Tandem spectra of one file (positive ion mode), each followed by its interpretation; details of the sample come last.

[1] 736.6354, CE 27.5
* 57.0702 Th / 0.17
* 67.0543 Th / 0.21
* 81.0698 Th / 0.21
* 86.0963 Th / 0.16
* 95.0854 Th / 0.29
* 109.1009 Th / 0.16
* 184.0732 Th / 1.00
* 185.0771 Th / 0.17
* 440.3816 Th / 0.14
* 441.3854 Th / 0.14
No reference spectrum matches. Tentative formulas, best first: C45H87NO4P+ (82% of fragment height). Low-mass fragments fit 109.1009 C8H13+, 95.0854 C7H11+, 86.0963 C5H12N+, 81.0698 C6H9+, 67.0543 C5H7+, 57.0702 C4H9+.

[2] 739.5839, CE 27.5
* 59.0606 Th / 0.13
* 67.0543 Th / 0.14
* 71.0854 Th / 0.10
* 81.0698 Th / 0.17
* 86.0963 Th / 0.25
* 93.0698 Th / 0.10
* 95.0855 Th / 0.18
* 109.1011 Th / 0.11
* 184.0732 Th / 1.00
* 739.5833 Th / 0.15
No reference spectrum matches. Formula: undetermined. Low-mass fragments fit 109.1011 C8H13+, 95.0855 C7H11+, 93.0698 C7H9+, 86.0963 C5H12N+, 81.0698 C6H9+, 71.0854 C5H11+, 67.0543 C5H7+, 59.0606 C2H7N2+.

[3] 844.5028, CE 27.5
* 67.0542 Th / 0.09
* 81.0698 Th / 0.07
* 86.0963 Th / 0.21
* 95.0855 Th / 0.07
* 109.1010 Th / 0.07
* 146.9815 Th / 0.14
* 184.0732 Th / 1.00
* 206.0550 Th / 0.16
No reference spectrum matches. Formula: undetermined. Low-mass fragments fit 109.1010 C8H13+, 95.0855 C7H11+, 86.0963 C5H12N+, 81.0698 C6H9+, 67.0542 C5H7+.
